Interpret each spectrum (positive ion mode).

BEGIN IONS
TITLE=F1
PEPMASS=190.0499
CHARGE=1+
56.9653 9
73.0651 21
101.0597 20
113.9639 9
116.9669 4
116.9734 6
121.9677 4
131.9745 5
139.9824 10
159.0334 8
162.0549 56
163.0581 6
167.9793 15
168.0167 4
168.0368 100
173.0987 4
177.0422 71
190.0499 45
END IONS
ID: Likely formula C10H7NO3 ([M+H]+, ion C10H8NO3+). Retention time: 167 s.

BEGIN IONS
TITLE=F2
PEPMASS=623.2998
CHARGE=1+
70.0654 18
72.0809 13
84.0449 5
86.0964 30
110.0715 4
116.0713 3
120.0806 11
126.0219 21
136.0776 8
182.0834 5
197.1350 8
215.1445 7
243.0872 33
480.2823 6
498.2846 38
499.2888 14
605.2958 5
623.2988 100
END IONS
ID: Small ions: 120.0806 C8H10N+, 116.0713 C5H10NO2+, 86.0964 C5H12N+, 84.0449 C4H6NO+, 72.0809 C4H10N+, 70.0654 C4H8N+. Retention time: 167 s.

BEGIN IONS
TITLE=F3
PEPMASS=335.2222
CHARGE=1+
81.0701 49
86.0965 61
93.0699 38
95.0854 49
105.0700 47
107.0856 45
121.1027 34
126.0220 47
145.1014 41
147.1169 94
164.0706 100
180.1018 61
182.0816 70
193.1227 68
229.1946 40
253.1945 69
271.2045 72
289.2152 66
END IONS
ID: Small ions: 147.1169 C11H15+, 145.1014 C11H13+, 107.0856 C8H11+, 105.0700 C8H9+, 95.0854 C7H11+, 93.0699 C7H9+, 86.0965 C5H12N+, 81.0701 C6H9+. Retention time: 168 s.

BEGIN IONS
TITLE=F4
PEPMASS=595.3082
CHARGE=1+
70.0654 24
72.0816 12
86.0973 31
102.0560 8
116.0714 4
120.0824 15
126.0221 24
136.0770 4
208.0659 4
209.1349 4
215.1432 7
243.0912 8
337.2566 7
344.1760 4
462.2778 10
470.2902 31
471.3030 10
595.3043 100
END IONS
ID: Small ions: 116.0714 C5H10NO2+, 102.0560 C4H8NO2+, 86.0973 C5H12N+, 72.0816 C4H10N+, 70.0654 C4H8N+. Retention time: 168 s.

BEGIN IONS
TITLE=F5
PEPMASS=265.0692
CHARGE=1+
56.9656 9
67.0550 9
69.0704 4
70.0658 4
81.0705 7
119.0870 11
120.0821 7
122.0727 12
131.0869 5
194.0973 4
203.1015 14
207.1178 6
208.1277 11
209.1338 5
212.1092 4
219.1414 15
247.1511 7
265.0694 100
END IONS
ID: The ion is C12H10N4NaO2+. This ion alone may not settle the call. Retention time: 168 s.

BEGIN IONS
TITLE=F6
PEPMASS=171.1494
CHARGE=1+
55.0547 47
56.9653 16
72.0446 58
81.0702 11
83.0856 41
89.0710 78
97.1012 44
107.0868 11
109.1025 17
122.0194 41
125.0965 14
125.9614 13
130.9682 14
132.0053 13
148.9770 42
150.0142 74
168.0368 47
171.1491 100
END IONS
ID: [M+H]+ of C9H18N2O; best candidate, uncertain: 3-Cyclohexyl-1,1-dimethylurea, CN(C)C(=O)NC1CCCCC1. Confidence 0.59. Retention time: 169 s.
Assigned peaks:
  55.0547 C4H7+
  72.0446 C3H6NO+
  81.0702 C6H9+
  83.0856 C6H11+
  89.0710 C3H9N2O+
  97.1012 C7H13+
  125.0965 C8H13O+
  171.1491 C9H19N2O+ precursor
Structure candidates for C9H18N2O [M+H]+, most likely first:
  3-Cyclohexyl-1,1-dimethylurea, CN(C)C(=O)NC1CCCCC1, p=0.59
  other, p=0.41

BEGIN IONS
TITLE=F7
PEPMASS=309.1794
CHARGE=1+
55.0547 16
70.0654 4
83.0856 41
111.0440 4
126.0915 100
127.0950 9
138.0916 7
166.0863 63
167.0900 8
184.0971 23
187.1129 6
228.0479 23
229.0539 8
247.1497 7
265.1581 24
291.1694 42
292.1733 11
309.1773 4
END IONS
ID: Candidate ion formulas, none certain: C16H25N2O4+, score 0.66. The first would be C16H24N2O4 as [M+H]+. If C16H25N2O4+: peaks explained: 291.1694 C16H23N2O3+, 187.1129 C13H15O+, 184.0971 C9H14NO3+, 166.0863 C9H12NO2+, 138.0916 C8H12NO+, 126.0915 C7H12NO+, 111.0440 C6H7O2+, 83.0856 C6H11+, 70.0654 C4H8N+, 55.0547 C4H7+. Neutral losses: H2O to 291.1694. Retention time: 169 s.

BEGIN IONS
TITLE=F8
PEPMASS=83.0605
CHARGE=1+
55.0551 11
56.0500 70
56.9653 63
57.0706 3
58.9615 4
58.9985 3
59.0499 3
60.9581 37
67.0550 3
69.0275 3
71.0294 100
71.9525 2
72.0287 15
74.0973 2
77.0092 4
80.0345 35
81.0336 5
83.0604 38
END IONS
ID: The ion is C4H7N2+. This scan alone may not settle the call. Some main peaks are unassigned, so the spectrum may be mixed. Retention time: 170 s.

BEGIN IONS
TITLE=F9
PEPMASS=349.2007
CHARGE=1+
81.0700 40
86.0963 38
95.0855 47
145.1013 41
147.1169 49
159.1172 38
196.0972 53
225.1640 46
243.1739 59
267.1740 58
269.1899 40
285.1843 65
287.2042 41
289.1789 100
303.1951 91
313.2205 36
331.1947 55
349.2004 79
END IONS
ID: Neutral losses: CH2O2 to 303.1951, C2H4O2 to 289.1789, CH2O2 + H2O to 285.1843. Small ions: 159.1172 C12H15+, 147.1169 C11H15+, 145.1013 C11H13+, 95.0855 C7H11+, 86.0963 C5H12N+, 81.0700 C6H9+. Retention time: 170 s.

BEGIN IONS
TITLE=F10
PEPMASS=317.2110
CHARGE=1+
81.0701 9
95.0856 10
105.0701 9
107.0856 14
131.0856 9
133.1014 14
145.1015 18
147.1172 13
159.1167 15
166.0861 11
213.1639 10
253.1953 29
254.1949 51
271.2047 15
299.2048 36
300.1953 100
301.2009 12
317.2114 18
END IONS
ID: The ion is C20H29O3+. Some main peaks are unassigned, so the spectrum may be mixed. Retention time: 170 s.

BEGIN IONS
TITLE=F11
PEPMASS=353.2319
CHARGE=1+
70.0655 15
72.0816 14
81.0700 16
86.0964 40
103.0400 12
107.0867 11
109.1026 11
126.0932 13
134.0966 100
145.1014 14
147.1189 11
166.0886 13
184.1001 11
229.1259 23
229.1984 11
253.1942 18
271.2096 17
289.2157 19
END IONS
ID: Neutral losses: CH2O2 + H2O to 289.2157. Small ions: 145.1014 C11H13+, 134.0966 C9H12N+, 103.0400 C4H7O3+, 86.0964 C5H12N+, 81.0700 C6H9+, 72.0816 C4H10N+, 70.0655 C4H8N+. Retention time: 170 s.

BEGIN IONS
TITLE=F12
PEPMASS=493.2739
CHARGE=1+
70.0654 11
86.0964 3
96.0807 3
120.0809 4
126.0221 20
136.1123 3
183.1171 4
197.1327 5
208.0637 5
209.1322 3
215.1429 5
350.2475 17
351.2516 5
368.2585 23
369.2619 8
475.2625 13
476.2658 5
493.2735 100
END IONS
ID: Candidate ion formulas, none certain: C26H41N2O5S+, score 0.74. The first would be C26H40N2O5S as [M+H]+. If C26H41N2O5S+: fragment formulas: 475.2625 C26H39N2O4S+, 368.2585 C24H34NO2+, 350.2475 C24H32NO+, 215.1429 C15H19O+, 208.0637 C7H14NO4S+, 197.1327 C15H17+, 183.1171 C14H15+, 136.1123 C9H14N+, 126.0221 C2H8NO3S+, 120.0809 C8H10N+, 96.0807 C6H10N+, 86.0964 C5H12N+, 70.0654 C4H8N+. Neutral losses: H2O to 475.2625. Retention time: 172 s.

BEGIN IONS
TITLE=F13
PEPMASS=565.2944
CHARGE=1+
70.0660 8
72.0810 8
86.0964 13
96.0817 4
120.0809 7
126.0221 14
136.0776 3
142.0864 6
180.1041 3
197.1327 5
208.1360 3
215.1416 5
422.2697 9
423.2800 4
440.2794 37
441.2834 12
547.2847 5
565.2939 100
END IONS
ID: Neutral losses: H2O to 547.2847. Small ions: 120.0809 C8H10N+, 96.0817 C6H10N+, 86.0964 C5H12N+, 72.0810 C4H10N+, 70.0660 C4H8N+. Retention time: 172 s.

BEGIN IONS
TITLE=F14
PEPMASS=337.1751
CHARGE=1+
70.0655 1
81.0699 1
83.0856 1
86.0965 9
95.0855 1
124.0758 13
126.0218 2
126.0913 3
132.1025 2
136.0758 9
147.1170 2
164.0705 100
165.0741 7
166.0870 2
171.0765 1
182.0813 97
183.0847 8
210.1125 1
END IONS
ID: Likely formula C17H24N2O5 ([M+H]+, ion C17H25N2O5+). This scan alone may not settle the call. Confidence 0.80. Retention time: 173 s.
Assigned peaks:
  86.0965 C5H12N+
  124.0758 C7H10NO+
  136.0758 C8H10NO+
  164.0705 C9H10NO2+
  182.0813 C9H12NO3+

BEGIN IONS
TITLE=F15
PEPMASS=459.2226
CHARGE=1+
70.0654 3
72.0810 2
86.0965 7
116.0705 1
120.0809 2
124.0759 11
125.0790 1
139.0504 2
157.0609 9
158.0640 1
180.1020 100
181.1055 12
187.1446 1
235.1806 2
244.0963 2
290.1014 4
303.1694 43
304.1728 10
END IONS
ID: Small ions: 157.0609 C6H9N2O3+, 86.0965 C5H12N+. Retention time: 174 s.

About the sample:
Organism or sample type: Mus musculus
MS platform: Q-Exactive
Preparation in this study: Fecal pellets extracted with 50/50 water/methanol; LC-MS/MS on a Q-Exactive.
Sample metadata: material: feces; setting: In chamber; dose: 4 weeks; cage: 9; extract: 50/50 water/methanol; genotype: LDLR knockout; medium: high-fat diet; latitude and longitude as deposited: 32.84 N, 117.26 W; treatment: intermittent hypoxia (IHH); time: collection 2
Dataset: Mouse Fecal Metabolites
